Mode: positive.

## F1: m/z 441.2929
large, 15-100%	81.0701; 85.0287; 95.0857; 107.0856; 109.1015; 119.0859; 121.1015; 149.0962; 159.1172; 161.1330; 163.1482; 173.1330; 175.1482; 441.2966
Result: Low-mass fragments fit 173.1330 C13H17+, 163.1482 C12H19+, 161.1330 C12H17+, 159.1172 C12H15+, 121.1015 C9H13+, 119.0859 C9H11+, 109.1015 C8H13+, 107.0856 C8H11+, 95.0857 C7H11+, 85.0287 C4H5O2+, 81.0701 C6H9+. No confident formula. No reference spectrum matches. Observed at 4.6 min.

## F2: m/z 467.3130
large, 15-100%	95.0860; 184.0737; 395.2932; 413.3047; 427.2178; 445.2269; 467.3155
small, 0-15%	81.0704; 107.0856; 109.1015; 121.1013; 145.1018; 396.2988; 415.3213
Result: Low-mass fragments fit 145.1018 C11H13+, 121.1013 C9H13+, 109.1015 C8H13+, 107.0856 C8H11+, 95.0860 C7H11+, 81.0704 C6H9+. No confident formula. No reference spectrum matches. Observed at 4.8 min.

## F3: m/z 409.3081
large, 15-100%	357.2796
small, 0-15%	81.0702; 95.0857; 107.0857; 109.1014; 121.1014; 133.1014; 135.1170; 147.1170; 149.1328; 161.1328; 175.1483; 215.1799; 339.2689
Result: Low-mass fragments fit 161.1328 C12H17+, 149.1328 C11H17+, 147.1170 C11H15+, 135.1170 C10H15+, 133.1014 C10H13+, 121.1014 C9H13+, 109.1014 C8H13+, 107.0857 C8H11+, 95.0857 C7H11+, 81.0702 C6H9+. Candidate ion formulas, none certain: C28H41O2+ 0.34. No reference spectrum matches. Observed at 4.9 min.

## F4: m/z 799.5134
large, 15-100%	85.0286 [C4H5O2+]; 175.0603 [C7H11O5+]; 411.2512; 412.2539
small, 0-15%	97.0286 [C5H5O2+]; 127.0391 [C6H7O3+]; 355.2635 [C24H35O2+]; 373.2737; 408.3092
Result: Tentative composition C48H72NaO8+. (p = 0.77). Observed at 4.8 min.

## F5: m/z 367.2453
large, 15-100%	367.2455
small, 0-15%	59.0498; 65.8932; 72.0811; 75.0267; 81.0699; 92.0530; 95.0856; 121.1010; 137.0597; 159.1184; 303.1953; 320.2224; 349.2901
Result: Low-mass fragments fit 121.1010 C9H13+, 95.0856 C7H11+, 81.0699 C6H9+, 72.0811 C4H10N+, 59.0498 C3H7O+. No confident formula. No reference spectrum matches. Observed at 4.5 min.

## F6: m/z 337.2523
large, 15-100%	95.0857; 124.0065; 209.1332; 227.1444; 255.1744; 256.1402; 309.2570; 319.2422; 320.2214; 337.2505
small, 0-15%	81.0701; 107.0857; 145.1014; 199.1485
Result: Mass differences fit H2O to 319.2422, CO to 309.2570. Low-mass fragments fit 145.1014 C11H13+, 107.0857 C8H11+, 95.0857 C7H11+, 81.0701 C6H9+. No confident formula. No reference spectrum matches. Observed at 4.8 min.

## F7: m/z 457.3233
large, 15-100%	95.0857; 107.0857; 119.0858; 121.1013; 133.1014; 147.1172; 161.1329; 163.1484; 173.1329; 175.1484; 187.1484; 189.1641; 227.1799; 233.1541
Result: Low-mass fragments fit 173.1329 C13H17+, 163.1484 C12H19+, 161.1329 C12H17+, 147.1172 C11H15+, 133.1014 C10H13+, 121.1013 C9H13+, 119.0858 C9H11+, 107.0857 C8H11+, 95.0857 C7H11+. No confident formula. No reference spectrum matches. Observed at 4.6 min.

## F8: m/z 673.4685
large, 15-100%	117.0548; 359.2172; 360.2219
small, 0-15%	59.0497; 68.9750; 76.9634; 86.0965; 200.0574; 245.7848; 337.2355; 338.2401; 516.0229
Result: Low-mass fragments fit 117.0548 C5H9O3+, 86.0965 C5H12N+, 59.0497 C3H7O+. No confident formula. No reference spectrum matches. Observed at 4.7 min.

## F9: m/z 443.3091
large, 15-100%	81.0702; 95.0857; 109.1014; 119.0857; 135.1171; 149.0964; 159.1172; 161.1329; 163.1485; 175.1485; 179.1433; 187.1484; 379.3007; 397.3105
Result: Low-mass fragments fit 163.1485 C12H19+, 161.1329 C12H17+, 159.1172 C12H15+, 135.1171 C10H15+, 119.0857 C9H11+, 109.1014 C8H13+, 95.0857 C7H11+, 81.0702 C6H9+. No confident formula. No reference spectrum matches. Observed at 5.0 min.

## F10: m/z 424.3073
large, 15-100%	57.0341 [C3H5O+]; 59.0497 [C3H7O+]; 95.0859 [C7H11+]; 99.0806 [C6H11O+]; 107.0856 [C8H11+]; 109.1010 [C8H13+]; 119.0857 [C9H11+]; 121.1012 [C9H13+]; 148.0041; 149.0963 [C10H13O+]; 157.1224 [C9H17O2+]; 353.2484 [C24H33O2+ (H9NO3 lost)]; 371.2584 [C24H35O3+ (2 H2O + NH3 lost)]; 372.2624
Result: Tentative composition C24H42NO5+. (p = 0.85). Observed at 4.6 min.

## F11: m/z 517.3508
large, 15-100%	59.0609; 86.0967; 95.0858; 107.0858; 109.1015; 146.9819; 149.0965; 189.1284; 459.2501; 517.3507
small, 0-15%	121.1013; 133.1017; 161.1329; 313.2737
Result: Low-mass fragments fit 161.1329 C12H17+, 133.1017 C10H13+, 121.1013 C9H13+, 109.1015 C8H13+, 107.0858 C8H11+, 95.0858 C7H11+, 86.0967 C5H12N+, 59.0609 C2H7N2+. Possible markers: 86.0967 (leucine or isoleucine immonium). No confident formula. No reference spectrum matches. Observed at 5.1 min.

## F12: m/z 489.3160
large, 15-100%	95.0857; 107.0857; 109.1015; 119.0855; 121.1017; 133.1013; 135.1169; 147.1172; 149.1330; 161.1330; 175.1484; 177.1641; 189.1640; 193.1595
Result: Low-mass fragments fit 161.1330 C12H17+, 149.1330 C11H17+, 147.1172 C11H15+, 135.1169 C10H15+, 133.1013 C10H13+, 121.1017 C9H13+, 119.0855 C9H11+, 109.1015 C8H13+, 107.0857 C8H11+, 95.0857 C7H11+. Candidate ion formulas, none certain: C24H45N2O8+ 0.08. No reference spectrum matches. Observed at 4.9 min.

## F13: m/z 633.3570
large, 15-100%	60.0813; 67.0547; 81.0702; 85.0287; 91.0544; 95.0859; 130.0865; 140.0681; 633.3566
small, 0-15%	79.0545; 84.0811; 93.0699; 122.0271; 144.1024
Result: Low-mass fragments fit 144.1024 C7H14NO2+, 95.0859 C7H11+, 93.0699 C7H9+, 91.0544 C7H7+, 85.0287 C4H5O2+, 84.0811 C5H10N+, 81.0702 C6H9+, 79.0545 C6H7+, 67.0547 C5H7+, 60.0813 C3H10N+. Possible markers: 91.0544 (benzyl or tropylium), 85.0287 (the acylcarnitine marker). No confident formula. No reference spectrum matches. Observed at 4.9 min.

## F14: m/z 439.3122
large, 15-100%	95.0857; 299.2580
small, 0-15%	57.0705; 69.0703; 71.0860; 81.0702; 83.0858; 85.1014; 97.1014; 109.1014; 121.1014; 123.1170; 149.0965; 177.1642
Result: Low-mass fragments fit 123.1170 C9H15+, 121.1014 C9H13+, 109.1014 C8H13+, 95.0857 C7H11+, 85.1014 C6H13+, 83.0858 C6H11+, 81.0702 C6H9+, 71.0860 C5H11+, 69.0703 C5H9+, 57.0705 C4H9+. No confident formula. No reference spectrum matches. Observed at 4.9 min.

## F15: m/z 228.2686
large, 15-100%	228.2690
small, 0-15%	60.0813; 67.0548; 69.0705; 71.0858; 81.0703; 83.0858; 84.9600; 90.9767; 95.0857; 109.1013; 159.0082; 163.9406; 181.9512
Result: The ion is C15H34N+. Observed at 4.8 min.

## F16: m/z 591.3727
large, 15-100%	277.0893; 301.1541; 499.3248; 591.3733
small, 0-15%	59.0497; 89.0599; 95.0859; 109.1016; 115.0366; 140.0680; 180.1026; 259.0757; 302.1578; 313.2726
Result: Low-mass fragments fit 109.1016 C8H13+, 89.0599 C4H9O2+. No confident formula. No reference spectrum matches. Observed at 5.2 min.

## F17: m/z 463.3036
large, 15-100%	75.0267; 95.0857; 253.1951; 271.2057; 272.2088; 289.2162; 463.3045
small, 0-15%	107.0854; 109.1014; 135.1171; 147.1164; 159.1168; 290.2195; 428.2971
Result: Low-mass fragments fit 159.1168 C12H15+, 147.1164 C11H15+, 135.1171 C10H15+, 109.1014 C8H13+, 107.0854 C8H11+, 95.0857 C7H11+. No confident formula. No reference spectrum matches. Observed at 4.4 min.

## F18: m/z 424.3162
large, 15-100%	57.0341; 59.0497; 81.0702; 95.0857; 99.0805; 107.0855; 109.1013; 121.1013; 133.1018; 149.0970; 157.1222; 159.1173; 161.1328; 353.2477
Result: Low-mass fragments fit 161.1328 C12H17+, 159.1173 C12H15+, 149.0970 C10H13O+, 133.1018 C10H13+, 121.1013 C9H13+, 109.1013 C8H13+, 107.0855 C8H11+, 95.0857 C7H11+, 81.0702 C6H9+, 59.0497 C3H7O+, 57.0341 C3H5O+. Candidate ion formulas, none certain: C23H42N3O4+ 0.27. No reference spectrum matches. Observed at 4.6 min.

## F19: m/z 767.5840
large, 15-100%	357.2795 [C24H37O2+]; 358.2828
small, 0-15%	81.0701 [C6H9+]; 95.0857 [C7H11+]; 135.1169 [C10H15+]; 149.1327 [C11H17+]; 161.1328 [C12H17+]; 175.1483 [C13H19+]; 195.1382 [C12H19O2+]; 215.1799 [C16H23+]; 221.1541 [C14H21O2+]; 243.2110 [C18H27+]; 321.2575 [C24H33+]; 339.2688 [C24H35O+]
Result: Tentatively CC(CCC(=O)OC1CCC2(C)C(CCC3C2CC(O)C2(C)C(C(C)CCC(=O)O)CCC32)C1)C1CCC2C3CCC4CC(O)CCC4(C)C3CC(O)C12C or a related isomer (C48H78O7, [M+H]+). Class: Steroids and steroid derivatives. (p = 0.51). Observed at 5.0 min.

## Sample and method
Organism or sample type: Mus musculus
Acquired on: QExactive
Time: 2 weeks
Material: feces
Strain: DBA/2J
Project: Mouse Paroxetine administration
Keywords: fecal metabolome, paroxetine, mouse
MassIVE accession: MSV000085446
